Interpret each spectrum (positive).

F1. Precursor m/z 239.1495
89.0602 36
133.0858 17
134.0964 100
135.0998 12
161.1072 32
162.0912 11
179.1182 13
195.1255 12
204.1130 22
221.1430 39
Neutral losses: H2O + NH3 to 204.1130. By mass alone: 161.1072 C10H13N2+, 134.0964 C9H12N+, 89.0602 C4H9O2+. Commonly read as 89.0602 (polyethylene glycol unit), though other structures fit. No formula scored well. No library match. RT = 1.3 min

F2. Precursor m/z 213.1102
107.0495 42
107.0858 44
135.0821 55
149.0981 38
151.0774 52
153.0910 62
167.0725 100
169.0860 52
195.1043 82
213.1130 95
No formula scored well. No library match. RT = 1.3 min

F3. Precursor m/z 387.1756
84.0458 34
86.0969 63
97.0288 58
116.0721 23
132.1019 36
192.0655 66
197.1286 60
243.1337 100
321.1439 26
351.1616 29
Best ion formula, uncertain: C17H27N2O8+. Confidence 0.64. RT = 1.3 min.
Peak formulas, by exact mass: 321.1439 C16H21N2O5+ loss of CH6O3 | 243.1337 C11H19N2O4+ | 197.1286 C10H17N2O2+ | 192.0655 C10H10NO3+ | 132.1019 C6H14NO2+ | 97.0288 C5H5O2+ | 86.0969 C5H12N+

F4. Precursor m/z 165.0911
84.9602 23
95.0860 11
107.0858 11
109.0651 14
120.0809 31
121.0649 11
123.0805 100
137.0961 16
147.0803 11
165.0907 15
Neutral losses: H2O to 147.0803, CO to 137.0961. By mass alone: 121.0649 C8H9O+, 120.0809 C8H10N+, 109.0651 C7H9O+, 107.0858 C8H11+, 95.0860 C7H11+. Commonly read as 120.0809 (phenylalanine immonium), though other structures fit. No formula scored well. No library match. RT = 1.3 min

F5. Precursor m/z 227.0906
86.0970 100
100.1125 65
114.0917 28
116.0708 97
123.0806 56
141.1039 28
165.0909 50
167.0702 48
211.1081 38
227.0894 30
Neutral losses: C2H4O2 to 167.0702. By mass alone: 116.0708 C5H10NO2+. No formula scored well. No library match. RT = 1.3 min

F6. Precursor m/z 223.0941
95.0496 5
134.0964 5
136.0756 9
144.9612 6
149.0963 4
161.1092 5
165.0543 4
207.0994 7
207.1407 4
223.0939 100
By mass alone: 95.0496 C6H7O+. No formula scored well. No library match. RT = 1.3 min

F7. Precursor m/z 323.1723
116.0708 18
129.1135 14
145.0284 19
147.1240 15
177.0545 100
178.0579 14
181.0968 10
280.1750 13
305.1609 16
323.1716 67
Likely formula C15H22N4O4 ([M+H]+, ion C15H23N4O4+). Confidence 0.77. RT = 1.3 min.
Peak formulas, by exact mass: 323.1716 precursor | 305.1609 C15H21N4O3+ loss of H2O | 181.0968 C9H13N2O2+ | 177.0545 C10H9O3+ | 147.1240 C5H15N4O+ | 145.0284 C9H5O2+ | 129.1135 C5H13N4+ | 116.0708 C5H10NO2+

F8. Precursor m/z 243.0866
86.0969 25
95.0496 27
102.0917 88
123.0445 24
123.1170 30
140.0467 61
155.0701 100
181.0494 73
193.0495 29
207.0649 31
Neutral losses: 2 H2O to 207.0649. By mass alone: 123.0445 C7H7O2+, 95.0496 C6H7O+. No formula scored well. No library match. RT = 1.3 min

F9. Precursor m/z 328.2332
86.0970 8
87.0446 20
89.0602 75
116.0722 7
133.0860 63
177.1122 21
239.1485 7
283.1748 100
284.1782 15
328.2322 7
Tentatively CCOCCOCCOCCOCCOCCOCCO (C14H30O7, [M+NH4]+). Likely class: Organooxygen compounds. Confidence 0.60. RT = 1.3 min.
Chance of each structure for C14H30O7 [M+NH4]+: CCOCCOCCOCCOCCOCCOCCO 0.60 | not listed 0.40
Peak formulas, by exact mass: 328.2322 precursor | 283.1748 C12H27O7+ loss of C2H7N | 239.1485 C10H23O6+ loss of C4H11NO | 177.1122 C8H17O4+ | 133.0860 C6H13O3+ | 89.0602 C4H9O2+ | 87.0446 C4H7O2+

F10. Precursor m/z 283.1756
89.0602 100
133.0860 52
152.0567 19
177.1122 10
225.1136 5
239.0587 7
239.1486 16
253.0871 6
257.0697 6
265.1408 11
Likely Hexaethylene glycol, OCCOCCOCCOCCOCCOCCO (C12H26O7, [M+H]+). Likely class: Organooxygen compounds. A better scan would help confirm this. Confidence 0.81. RT = 1.3 min.
Chance of each structure for C12H26O7 [M+H]+: Hexaethylene glycol, OCCOCCOCCOCCOCCOCCO 0.81 | not listed 0.19
Peak formulas, by exact mass: 239.1486 C10H23O6+ loss of C2H4O | 177.1122 C8H17O4+ | 133.0860 C6H13O3+ | 89.0602 C4H9O2+

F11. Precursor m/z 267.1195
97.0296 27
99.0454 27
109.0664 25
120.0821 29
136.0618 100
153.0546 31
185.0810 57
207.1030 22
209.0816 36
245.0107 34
No formula scored well. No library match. RT = 1.3 min

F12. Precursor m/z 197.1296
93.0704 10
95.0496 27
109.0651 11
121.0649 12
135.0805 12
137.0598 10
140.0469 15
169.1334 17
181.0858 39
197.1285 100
Best ion formula, uncertain: C10H17N2O2+. Confidence 0.83. RT = 1.3 min.
Peak formulas, by exact mass: 197.1285 precursor | 169.1334 C9H17N2O+ loss of CO | 137.0598 C8H9O2+ loss of C2H8N2 | 135.0805 C9H11O+ loss of CH6N2O | 121.0649 C8H9O+ loss of C2H8N2O | 109.0651 C7H9O+ loss of C3H8N2O | 95.0496 C6H7O+ | 93.0704 C7H9+

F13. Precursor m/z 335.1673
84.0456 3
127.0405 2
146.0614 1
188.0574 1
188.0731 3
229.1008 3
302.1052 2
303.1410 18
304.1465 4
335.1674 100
Neutral losses: CH4O to 303.1410. No formula scored well. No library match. RT = 1.4 min

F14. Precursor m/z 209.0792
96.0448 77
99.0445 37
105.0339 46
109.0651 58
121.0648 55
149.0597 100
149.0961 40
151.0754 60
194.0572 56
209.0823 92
By mass alone: 149.0961 C10H13O+, 121.0648 C8H9O+, 109.0651 C7H9O+, 99.0445 C5H7O2+. No formula scored well. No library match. RT = 1.4 min

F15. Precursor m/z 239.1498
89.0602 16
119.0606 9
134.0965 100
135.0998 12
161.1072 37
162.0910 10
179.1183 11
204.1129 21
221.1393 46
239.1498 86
Best ion formula, uncertain: C10H23O6+. A better scan would help confirm this. RT = 1.4 min

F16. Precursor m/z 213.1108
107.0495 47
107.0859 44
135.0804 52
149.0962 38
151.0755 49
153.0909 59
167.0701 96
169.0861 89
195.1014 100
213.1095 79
Neutral losses: H2O to 195.1014, C2H6O to 167.0701, C2H4O2 to 153.0909. By mass alone: 149.0962 C10H13O+, 107.0859 C8H11+, 107.0495 C7H7O+. No formula scored well. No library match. RT = 1.4 min

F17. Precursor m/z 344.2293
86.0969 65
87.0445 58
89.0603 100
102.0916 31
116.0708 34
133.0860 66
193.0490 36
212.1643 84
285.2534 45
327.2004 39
Best ion formula, uncertain: C14H34NO8+. A better scan would help confirm this. Confidence 0.86. RT = 1.4 min.
Peak formulas, by exact mass: 327.2004 C14H31O8+ loss of NH3 | 212.1643 C12H22NO2+ | 133.0860 C6H13O3+ | 89.0603 C4H9O2+ | 87.0445 C4H7O2+

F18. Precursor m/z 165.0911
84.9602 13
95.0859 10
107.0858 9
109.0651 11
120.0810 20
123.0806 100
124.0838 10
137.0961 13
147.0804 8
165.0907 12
Neutral losses: CO to 137.0961. Candidate ion formulas, none certain: C10H13O2+ 0.86. Under C10H13O2+: assigned ions: 147.0804 C10H11O+, 137.0961 C9H13O+, 109.0651 C7H9O+, 107.0858 C8H11+, 95.0859 C7H11+. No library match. RT = 1.4 min

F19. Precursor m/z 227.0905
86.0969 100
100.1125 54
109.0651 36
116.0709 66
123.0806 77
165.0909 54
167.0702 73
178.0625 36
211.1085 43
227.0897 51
Neutral losses: C2H4O2 to 167.0702. By mass alone: 116.0709 C5H10NO2+, 109.0651 C7H9O+. No formula scored well. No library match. RT = 1.4 min

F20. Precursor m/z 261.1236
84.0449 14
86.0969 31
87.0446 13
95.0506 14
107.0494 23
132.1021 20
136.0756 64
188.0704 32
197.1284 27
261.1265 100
Candidate ion formulas, none certain: C14H17N2O3+ 0.74. Under C14H17N2O3+: assigned ions: 188.0704 C11H10NO2+, 136.0756 C8H10NO+, 107.0494 C7H7O+, 87.0446 C4H7O2+, 86.0969 C5H12N+, 84.0449 C4H6NO+. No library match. RT = 1.4 min

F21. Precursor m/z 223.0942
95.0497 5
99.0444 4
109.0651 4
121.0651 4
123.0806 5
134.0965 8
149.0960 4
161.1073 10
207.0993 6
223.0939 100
Likely formula C10H16O4 ([M+Na]+, ion C10H16NaO4+). RT = 1.4 min

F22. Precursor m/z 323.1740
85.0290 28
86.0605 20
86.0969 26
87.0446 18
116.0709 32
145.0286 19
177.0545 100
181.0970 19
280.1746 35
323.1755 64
By mass alone: 116.0709 C5H10NO2+, 87.0446 C4H7O2+, 86.0969 C5H12N+, 86.0605 C4H8NO+, 85.0290 C4H5O2+. Commonly read as 86.0969 (leucine or isoleucine immonium), though other structures fit. No formula scored well. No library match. RT = 1.4 min

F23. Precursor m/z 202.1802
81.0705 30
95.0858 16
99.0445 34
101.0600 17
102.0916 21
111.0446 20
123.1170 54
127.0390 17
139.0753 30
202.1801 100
The ion is C11H24NO2+. RT = 1.4 min

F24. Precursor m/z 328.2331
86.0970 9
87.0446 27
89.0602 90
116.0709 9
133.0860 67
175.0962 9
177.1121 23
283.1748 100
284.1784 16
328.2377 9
Tentatively CCOCCOCCOCCOCCOCCOCCO (C14H30O7, [M+NH4]+). Likely class: Organooxygen compounds. Confidence 0.59. RT = 1.4 min.
Chance of each structure for C14H30O7 [M+NH4]+: CCOCCOCCOCCOCCOCCOCCO 0.59 | not listed 0.41
Peak formulas, by exact mass: 283.1748 C12H27O7+ loss of C2H7N | 177.1121 C8H17O4+ | 175.0962 C8H15O4+ | 133.0860 C6H13O3+ | 89.0602 C4H9O2+ | 87.0446 C4H7O2+

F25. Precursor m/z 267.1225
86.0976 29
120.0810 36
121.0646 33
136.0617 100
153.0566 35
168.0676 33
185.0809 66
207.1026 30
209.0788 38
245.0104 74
Neutral losses: C2H4O2 to 207.1026, C6H10O4 to 121.0646. By mass alone: 120.0810 C8H10N+. Commonly read as 120.0810 (phenylalanine immonium), though other structures fit. No formula scored well. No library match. RT = 1.4 min

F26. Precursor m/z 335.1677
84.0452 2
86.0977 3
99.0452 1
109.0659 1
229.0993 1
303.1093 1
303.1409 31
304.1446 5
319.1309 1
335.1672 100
Neutral losses: CH4O to 303.1409. By mass alone: 84.0452 C4H6NO+. No formula scored well. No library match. RT = 1.4 min

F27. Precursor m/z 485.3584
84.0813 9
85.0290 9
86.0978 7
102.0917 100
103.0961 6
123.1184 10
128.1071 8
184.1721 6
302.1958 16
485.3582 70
Tentatively CC1(C)CC(OC(=O)CCC(=O)OC2CC(C)(C)N(CCO)C(C)(C)C2)CC(C)(C)N1CCO (C26H48N2O6, [M+H]+). Confidence 0.70. RT = 1.5 min.
Chance of each structure for C26H48N2O6 [M+H]+: CC1(C)CC(OC(=O)CCC(=O)OC2CC(C)(C)N(CCO)C(C)(C)C2)CC(C)(C)N1CCO 0.70 | CCON1C(C)(C)CC(OC(=O)CCC(=O)OC2CC(C)(C)N(OCC)C(C)(C)C2)CC1(C)C 0.04 | not listed 0.26
Peak formulas, by exact mass: 485.3582 precursor | 302.1958 C15H28NO5+ | 128.1071 C7H14NO+ | 102.0917 C5H12NO+ | 85.0290 C4H5O2+ | 84.0813 C5H10N+

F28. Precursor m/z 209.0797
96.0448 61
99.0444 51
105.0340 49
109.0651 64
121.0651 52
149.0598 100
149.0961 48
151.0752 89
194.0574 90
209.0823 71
Best ion formula, uncertain: C11H13O4+. A better scan would help confirm this. Confidence 0.65. RT = 1.5 min.
Chance of each structure for C11H12O4 [M+H]+: 4,6,7-trimethoxy-1-benzofuran, COc1cc(OC)c2ccoc2c1OC 0.13 | 4,5,7-trimethoxy-2-benzofuran, COc1cc(OC)c2cocc2c1OC 0.03 | not listed 0.84
Peak formulas, by exact mass: 209.0823 precursor | 194.0574 C10H10O4+• | 151.0752 C9H11O2+ loss of C2H2O2 | 149.0598 C9H9O2+ loss of C2H4O2 | 121.0651 C8H9O+ loss of C3H4O3 | 109.0651 C7H9O+ | 105.0340 C7H5O+ | 99.0444 C5H7O2+

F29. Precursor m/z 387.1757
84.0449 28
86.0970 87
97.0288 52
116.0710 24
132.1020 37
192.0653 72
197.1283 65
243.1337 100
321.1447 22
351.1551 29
Best ion formula, uncertain: C17H27N2O8+. Confidence 0.64. RT = 1.5 min.
Peak formulas, by exact mass: 351.1551 C17H23N2O6+ loss of 2 H2O | 321.1447 C16H21N2O5+ loss of CH6O3 | 243.1337 C11H19N2O4+ | 197.1283 C10H17N2O2+ | 192.0653 C10H10NO3+ | 132.1020 C6H14NO2+ | 116.0710 C5H10NO2+ | 97.0288 C5H5O2+ | 86.0970 C5H12N+ | 84.0449 C4H6NO+

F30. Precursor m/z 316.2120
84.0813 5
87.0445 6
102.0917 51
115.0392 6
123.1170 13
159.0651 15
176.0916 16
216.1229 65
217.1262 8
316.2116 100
Tentatively COC(=O)CCC(=O)OCCN1C(C)(C)CC(O)CC1(C)C (C16H29NO5, [M+H]+). Confidence 0.61. RT = 1.5 min.
Chance of each structure for C16H29NO5 [M+H]+: COC(=O)CCC(=O)OCCN1C(C)(C)CC(O)CC1(C)C 0.61 | C=C(CC(=O)OC)OOCCN1C(C)(C)CC(O)CC1(C)C 0.06 | COC(=O)CCC(=O)OCCN1C(C)(C)CCC(O)C1(C)C 0.03 | not listed 0.30
Peak formulas, by exact mass: 316.2116 precursor | 216.1229 C10H18NO4+ | 176.0916 C7H14NO4+ | 159.0651 C7H11O4+ | 123.1170 C9H15+ | 115.0392 C5H7O3+ | 102.0917 C5H12NO+ | 87.0445 C4H7O2+ | 84.0813 C5H10N+

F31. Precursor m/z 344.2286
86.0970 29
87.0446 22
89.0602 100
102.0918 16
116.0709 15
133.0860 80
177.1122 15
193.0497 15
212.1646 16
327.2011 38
Best ion formula, uncertain: C14H34NO8+. Confidence 0.89. RT = 1.5 min.
Peak formulas, by exact mass: 327.2011 C14H31O8+ loss of NH3 | 212.1646 C12H22NO2+ | 177.1122 C8H17O4+ | 133.0860 C6H13O3+ | 89.0602 C4H9O2+ | 87.0446 C4H7O2+

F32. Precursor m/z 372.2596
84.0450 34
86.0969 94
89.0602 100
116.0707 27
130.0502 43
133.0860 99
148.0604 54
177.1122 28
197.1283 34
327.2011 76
Best ion formula, uncertain: C16H38NO8+. A better scan would help confirm this. Confidence 0.80. RT = 1.5 min.
Peak formulas, by exact mass: 327.2011 C14H31O8+ loss of C2H7N | 177.1122 C8H17O4+ | 133.0860 C6H13O3+ | 89.0602 C4H9O2+

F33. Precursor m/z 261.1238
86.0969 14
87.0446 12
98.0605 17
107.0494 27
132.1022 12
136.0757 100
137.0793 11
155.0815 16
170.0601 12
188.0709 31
Neutral losses: C3H9NO2 to 170.0601. Candidate ion formulas, none certain: C14H17N2O3+ 0.52. Under C14H17N2O3+: peaks explained: 188.0709 C11H10NO2+, 170.0601 C11H8NO+, 155.0815 C7H11N2O2+, 136.0757 C8H10NO+, 107.0494 C7H7O+, 98.0605 C5H8NO+, 87.0446 C4H7O2+, 86.0969 C5H12N+. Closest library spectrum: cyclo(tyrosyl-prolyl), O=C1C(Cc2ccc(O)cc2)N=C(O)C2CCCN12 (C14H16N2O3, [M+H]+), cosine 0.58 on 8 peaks; too weak to name it. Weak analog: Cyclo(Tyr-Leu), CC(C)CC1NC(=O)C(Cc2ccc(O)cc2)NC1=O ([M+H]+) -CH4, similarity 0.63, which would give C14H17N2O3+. RT = 1.5 min

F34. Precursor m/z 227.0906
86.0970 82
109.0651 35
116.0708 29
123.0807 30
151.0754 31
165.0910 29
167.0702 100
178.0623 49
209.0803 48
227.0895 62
Neutral losses: H2O to 209.0803, C2H4O2 to 167.0702. By mass alone: 116.0708 C5H10NO2+, 109.0651 C7H9O+. No formula scored well. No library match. RT = 1.5 min

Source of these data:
Source given for the study: environmental samples
Mass spectrometer: Q-Exactive
Preparation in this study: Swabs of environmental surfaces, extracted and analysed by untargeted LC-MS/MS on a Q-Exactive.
Material: environmental swab
Setting: human habitat
Data set: MS Human Habitat Group 2
MassIVE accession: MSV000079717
